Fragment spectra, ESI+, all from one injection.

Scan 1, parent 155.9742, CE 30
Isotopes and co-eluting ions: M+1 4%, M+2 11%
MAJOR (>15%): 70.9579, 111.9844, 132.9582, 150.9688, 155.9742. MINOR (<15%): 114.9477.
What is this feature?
Reads as inorganic or metal-containing ion. Estimated probability 0.80. It comes off at 0.3 min.

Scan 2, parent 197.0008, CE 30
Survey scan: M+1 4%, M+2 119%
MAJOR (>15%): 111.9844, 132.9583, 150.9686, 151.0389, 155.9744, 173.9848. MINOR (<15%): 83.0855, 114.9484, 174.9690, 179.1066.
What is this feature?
Reads as metal adduct ion. Estimated probability 0.75. It comes off at 0.3 min.

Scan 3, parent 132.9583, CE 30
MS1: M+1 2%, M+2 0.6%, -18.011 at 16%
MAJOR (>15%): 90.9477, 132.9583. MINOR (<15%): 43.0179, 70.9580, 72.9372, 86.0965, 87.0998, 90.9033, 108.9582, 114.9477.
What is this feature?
Reads as inorganic or metal-containing ion. A better scan would help confirm this. Estimated probability 0.78. It comes off at 0.3 min.

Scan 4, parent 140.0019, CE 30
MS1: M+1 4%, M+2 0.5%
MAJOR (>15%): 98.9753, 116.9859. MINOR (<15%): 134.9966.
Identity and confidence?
Reads as inorganic or metal-containing ion. Estimated probability 0.80. It comes off at 0.3 min.

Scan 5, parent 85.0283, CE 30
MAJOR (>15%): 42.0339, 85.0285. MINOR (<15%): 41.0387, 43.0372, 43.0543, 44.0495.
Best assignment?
Best ion formula, uncertain: C4H5O2+. This spectrum alone may not be enough to confirm it. Much of the strong signal is not assigned to this ion. The spectrum may be mixed. It comes off at 0.3 min.

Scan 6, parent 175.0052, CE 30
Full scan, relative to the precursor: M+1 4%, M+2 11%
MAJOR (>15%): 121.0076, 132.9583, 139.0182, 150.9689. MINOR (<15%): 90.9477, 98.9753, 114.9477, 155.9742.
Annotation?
Reads as inorganic or metal-containing ion. Estimated probability 0.80. It comes off at 0.3 min.

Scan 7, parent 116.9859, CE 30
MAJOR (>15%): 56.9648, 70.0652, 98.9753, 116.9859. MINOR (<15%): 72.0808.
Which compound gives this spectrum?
Reads as calcium adduct ion (CaC3H4NNa+). Estimated probability 0.61. The spectrum may be mixed. It comes off at 0.3 min.

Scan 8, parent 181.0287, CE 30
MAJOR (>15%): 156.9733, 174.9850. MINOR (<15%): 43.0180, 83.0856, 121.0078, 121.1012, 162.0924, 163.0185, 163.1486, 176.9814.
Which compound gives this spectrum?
Low-mass fragments fit 43.0180 C2H3O+. The spectrum may be mixed. It comes off at 0.3 min.

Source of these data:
Organism: Medicago sativa (alfalfa silage)
Acquired on: Thermo Orbitrap Exploris 120
Material: alfalfa silage
Treatment: no inoculation (water spray control)
Method: positive mode
Sample: chromatography: Reversed phase; Phenomenex Kinetex HILIC (50 x 2.1 mm, 2.6 μm); sample source: CK Silage
Dataset: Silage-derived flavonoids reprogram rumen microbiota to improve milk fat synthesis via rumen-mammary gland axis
